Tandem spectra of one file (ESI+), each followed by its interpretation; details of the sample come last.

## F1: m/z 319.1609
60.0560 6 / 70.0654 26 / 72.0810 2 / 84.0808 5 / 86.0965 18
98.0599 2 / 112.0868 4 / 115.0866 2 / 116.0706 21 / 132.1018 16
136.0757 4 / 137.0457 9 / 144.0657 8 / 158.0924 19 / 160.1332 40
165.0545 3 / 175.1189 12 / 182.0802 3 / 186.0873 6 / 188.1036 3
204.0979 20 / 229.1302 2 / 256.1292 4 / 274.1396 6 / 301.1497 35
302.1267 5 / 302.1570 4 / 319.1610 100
Ion C12H23N4O6+, likely [M+H]+ of C12H22N4O6; structure open. Retention 21 s.
Peak assignments: 319.1610 C12H23N4O6+ precursor; 302.1570 C12H22N4O5+•; 301.1497 C12H21N4O5+; 274.1396 C11H20N3O5+; 256.1292 C11H18N3O4+; 229.1302 C9H17N4O3+; 204.0979 C7H14N3O4+; 188.1036 C7H14N3O3+; 186.0873 C7H12N3O3+; 182.0802 C9H12NO3+; 175.1189 C6H15N4O2+; 165.0545 C9H9O3+; 160.1332 C8H18NO2+; 158.0924 C6H12N3O2+; 144.0657 C6H10NO3+; 137.0457 C5H5N4O+; 136.0757 C8H10NO+; 132.1018 C6H14NO2+; 116.0706 C5H10NO2+; 115.0866 C5H11N2O+; 112.0868 C5H10N3+; 98.0599 C5H8NO+; 86.0965 C5H12N+; 84.0808 C5H10N+; 72.0810 C4H10N+; 70.0654 C4H8N+

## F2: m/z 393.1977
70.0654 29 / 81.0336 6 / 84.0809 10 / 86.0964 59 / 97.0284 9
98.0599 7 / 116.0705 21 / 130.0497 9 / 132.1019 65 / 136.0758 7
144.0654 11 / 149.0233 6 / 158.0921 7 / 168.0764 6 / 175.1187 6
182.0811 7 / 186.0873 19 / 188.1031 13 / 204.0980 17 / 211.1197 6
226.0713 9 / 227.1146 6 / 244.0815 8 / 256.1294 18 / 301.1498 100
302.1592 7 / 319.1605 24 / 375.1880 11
Neutral losses: H2O to 375.1880. Ranked ion formulas (unconfirmed): C15H29N4O8+ (96% of fragment height). If right, neutral C15H28N4O8, [M+H]+. If C15H29N4O8+: main product ions: 375.1880 C15H27N4O7+, 319.1605 C12H23N4O6+, 302.1592 C14H24NO6+, 301.1498 C12H21N4O5+, 256.1294 C11H18N3O4+, 244.0815 C10H14NO6+, 227.1146 C9H15N4O3+, 211.1197 C9H15N4O2+, 204.0980 C7H14N3O4+, 188.1031 C7H14N3O3+, 186.0873 C7H12N3O3+, 182.0811 C9H12NO3+, 175.1187 C6H15N4O2+, 168.0764 C7H10N3O2+, 158.0921 C6H12N3O2+, 149.0233 C8H5O3+, 144.0654 C6H10NO3+, 136.0758 C8H10NO+, 132.1019 C6H14NO2+, 130.0497 C5H8NO3+, 116.0705 C5H10NO2+, 98.0599 C5H8NO+, 97.0284 C5H5O2+, 86.0964 C5H12N+, 84.0809 C5H10N+, 81.0336 C5H5O+, 70.0654 C4H8N+. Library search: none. Retention 22 s.

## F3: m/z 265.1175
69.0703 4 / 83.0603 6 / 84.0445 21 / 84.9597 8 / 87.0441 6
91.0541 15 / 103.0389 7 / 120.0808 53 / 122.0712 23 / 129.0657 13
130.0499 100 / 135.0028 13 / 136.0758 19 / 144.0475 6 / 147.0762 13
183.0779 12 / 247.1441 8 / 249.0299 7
Likely Phenylacetylglutamine, NC(=O)CCC(NC(=O)Cc1ccccc1)C(=O)O (C13H16N2O4, [M+H]+). This scan alone may not settle the call. Retention 96 s.
Ranked candidates for C13H16N2O4 [M+H]+: Phenylacetylglutamine, NC(=O)CCC(NC(=O)Cc1ccccc1)C(=O)O 0.79; something else 0.21
Peak assignments: 147.0762 C5H11N2O3+ from *NC(CCC(N)=O)C(=O)O; 136.0758 C8H10NO+ from *NC(=O)Cc1ccccc1; 130.0499 C5H8NO3+ from *C(CCC(N)=O)C(=O)O; 129.0657 C5H9N2O2+; 120.0808 C8H10N+; 103.0389 C4H7O3+; 91.0541 C7H7+ benzyl/tropylium; 87.0441 C4H7O2+; 84.0445 C4H6NO+; 83.0603 C4H7N2+; 69.0703 C5H9+

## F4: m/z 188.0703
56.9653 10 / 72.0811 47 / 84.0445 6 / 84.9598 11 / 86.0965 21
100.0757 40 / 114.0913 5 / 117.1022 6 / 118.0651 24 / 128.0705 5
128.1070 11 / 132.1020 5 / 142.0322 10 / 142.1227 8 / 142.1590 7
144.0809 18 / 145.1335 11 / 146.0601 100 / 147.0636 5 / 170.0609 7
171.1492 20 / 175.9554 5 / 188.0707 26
Ion formula C11H10NO2+; adduct and structure open. Retention 44 s.

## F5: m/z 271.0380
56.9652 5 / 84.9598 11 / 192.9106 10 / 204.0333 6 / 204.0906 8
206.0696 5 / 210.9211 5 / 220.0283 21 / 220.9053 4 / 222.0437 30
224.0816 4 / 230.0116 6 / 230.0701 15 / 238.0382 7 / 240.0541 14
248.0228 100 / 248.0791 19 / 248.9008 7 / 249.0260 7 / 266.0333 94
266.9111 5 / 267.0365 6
Reads as metal adduct ion. Retention 132 s.

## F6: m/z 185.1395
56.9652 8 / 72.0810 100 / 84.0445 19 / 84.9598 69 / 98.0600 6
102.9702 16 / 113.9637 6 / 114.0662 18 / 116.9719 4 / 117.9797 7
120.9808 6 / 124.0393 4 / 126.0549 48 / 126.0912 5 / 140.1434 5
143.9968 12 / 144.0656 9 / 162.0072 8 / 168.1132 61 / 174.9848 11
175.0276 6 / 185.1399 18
Ion C8H17N4O+, likely [M+H]+ of C8H16N4O; structure open. Retention 50 s.
Peak assignments: 185.1399 C8H17N4O+ precursor; 168.1132 C8H14N3O+; 126.0912 C7H12NO+; 114.0662 C4H8N3O+; 98.0600 C5H8NO+; 84.0445 C4H6NO+; 72.0810 C4H10N+

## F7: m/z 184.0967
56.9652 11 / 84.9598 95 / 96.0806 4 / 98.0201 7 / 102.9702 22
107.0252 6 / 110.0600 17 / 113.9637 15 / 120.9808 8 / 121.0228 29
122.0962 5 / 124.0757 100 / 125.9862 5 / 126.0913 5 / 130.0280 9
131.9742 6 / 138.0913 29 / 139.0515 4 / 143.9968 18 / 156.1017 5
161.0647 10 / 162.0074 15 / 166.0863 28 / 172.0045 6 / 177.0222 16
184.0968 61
Ion formula C9H14NO3+; adduct and structure open. Retention 138 s.

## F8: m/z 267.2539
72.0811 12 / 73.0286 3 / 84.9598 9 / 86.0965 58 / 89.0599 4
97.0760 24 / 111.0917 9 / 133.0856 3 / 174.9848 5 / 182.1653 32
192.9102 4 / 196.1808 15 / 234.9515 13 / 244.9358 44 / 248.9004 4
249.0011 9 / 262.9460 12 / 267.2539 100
Ion formula probably C15H31N4+. Retention 9 s.
Peak assignments: 267.2539 C15H31N4+ precursor; 196.1808 C11H22N3+; 182.1653 C10H20N3+; 111.0917 C6H11N2+; 97.0760 C5H9N2+; 86.0965 C5H12N+; 72.0811 C4H10N+

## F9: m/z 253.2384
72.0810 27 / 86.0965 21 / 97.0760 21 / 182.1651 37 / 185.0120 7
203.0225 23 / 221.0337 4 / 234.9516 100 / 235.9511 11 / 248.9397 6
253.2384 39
Low-mass fragments fit 97.0760 C5H9N2+, 86.0965 C5H12N+, 72.0810 C4H10N+. No confident formula. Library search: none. Retention 9 s.

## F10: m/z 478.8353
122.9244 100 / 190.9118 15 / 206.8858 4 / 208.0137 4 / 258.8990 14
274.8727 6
Reads as inorganic or metal-containing ion. Retention 18 s.

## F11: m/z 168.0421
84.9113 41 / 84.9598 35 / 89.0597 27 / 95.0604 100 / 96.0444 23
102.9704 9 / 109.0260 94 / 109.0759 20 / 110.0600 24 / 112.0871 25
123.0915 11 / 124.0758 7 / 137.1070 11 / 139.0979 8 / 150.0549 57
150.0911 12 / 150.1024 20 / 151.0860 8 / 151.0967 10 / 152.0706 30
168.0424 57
Ion formula probably C6H11KNO2+. Another ion of the same compound would help confirm this. Retention 17 s.

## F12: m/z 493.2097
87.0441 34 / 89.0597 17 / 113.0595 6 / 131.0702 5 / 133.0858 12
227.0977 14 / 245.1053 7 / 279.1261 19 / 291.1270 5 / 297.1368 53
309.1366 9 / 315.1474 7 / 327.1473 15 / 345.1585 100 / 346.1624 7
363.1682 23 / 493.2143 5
Low-mass fragments fit 89.0597 C4H9O2+, 87.0441 C4H7O2+. Ranked ion formulas (unconfirmed): C26H29N4O6+ (97% of fragment height). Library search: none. Retention 153 s.

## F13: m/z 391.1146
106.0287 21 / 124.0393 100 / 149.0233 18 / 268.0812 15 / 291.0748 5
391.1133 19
[M+H]+ of C18H18N2O8; a weak lead is O=C(OC1C(O)C(O)C(OC(=O)c2cccnc2)C(O)C1O)c1cccnc1 or something close to it. Retention 29 s.
Ranked candidates for C18H18N2O8 [M+H]+: O=C(OC1C(O)C(O)C(OC(=O)c2cccnc2)C(O)C1O)c1cccnc1 0.13; O=C(OCC1OC(OC(=O)c2cccnc2)C(O)C(O)C1O)c1cccnc1 (in silico) 0.04; something else 0.83
Peak assignments: 391.1133 C18H19N2O8+ precursor; 291.0748 C17H11N2O3+; 268.0812 C12H14NO6+; 149.0233 C8H5O3+; 124.0393 C6H6NO2+; 106.0287 C6H4NO+

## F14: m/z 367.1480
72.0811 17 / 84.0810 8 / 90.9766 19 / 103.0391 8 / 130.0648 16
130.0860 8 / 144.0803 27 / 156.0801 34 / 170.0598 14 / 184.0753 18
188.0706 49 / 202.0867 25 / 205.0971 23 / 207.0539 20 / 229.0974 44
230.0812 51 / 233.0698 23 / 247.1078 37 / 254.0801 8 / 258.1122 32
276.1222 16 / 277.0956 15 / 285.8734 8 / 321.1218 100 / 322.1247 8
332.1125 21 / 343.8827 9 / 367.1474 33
[M+H]+ of C17H22N2O7; probably 1-beta-D-Glucopyranosyl-L-tryptophan, NC(Cc1cn(C2OC(CO)C(O)C(O)C2O)c2ccccc12)C(=O)O or a near isomer. Retention 57 s.
Ranked candidates for C17H22N2O7 [M+H]+: 1-beta-D-Glucopyranosyl-L-tryptophan, NC(Cc1cn(C2OC(CO)C(O)C(O)C2O)c2ccccc12)C(=O)O 0.32; Tryptophan 2-C-mannoside, NC(Cc1c(C2OC(CO)C(O)C(O)C2O)[nH]c2ccccc12)C(=O)O 0.06; O=C(O)C1Cc2c([nH]c3ccccc23)C(C(O)C(O)C(O)C(O)CO)N1 0.04; something else 0.58
Peak assignments: 367.1474 C17H23N2O7+ precursor; 332.1125 C17H18NO6+; 321.1218 C16H19NO6+•; 277.0956 C17H13N2O2+; 276.1222 C15H18NO4+; 258.1122 C15H16NO3+; 254.0801 C15H12NO3+; 247.1078 C13H15N2O3+; 233.0698 C15H9N2O+; 230.0812 C13H12NO3+; 229.0974 C13H13N2O2+; 205.0971 C11H13N2O2+; 202.0867 C12H12NO2+; 188.0706 C11H10NO2+; 184.0753 C12H10NO+; 170.0598 C11H8NO+; 156.0801 C11H10N+; 144.0803 C10H10N+; 130.0860 C6H12NO2+; 130.0648 C9H8N+; 103.0391 C4H7O3+; 84.0810 C5H10N+; 72.0811 C4H10N+

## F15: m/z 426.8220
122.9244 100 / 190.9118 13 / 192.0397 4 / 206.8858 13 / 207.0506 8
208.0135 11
Reads as inorganic or metal-containing ion. Retention 19 s.

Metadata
Organism or sample type: Homo sapiens
Mass spectrometer: Q Exactive
Study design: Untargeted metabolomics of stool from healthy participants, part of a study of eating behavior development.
Extract: ethanol-water (9:1)
Method: C18 RP-UHPLC, Q Exactive, positive mode
Material: stool
Clinical group: healthy
Dataset: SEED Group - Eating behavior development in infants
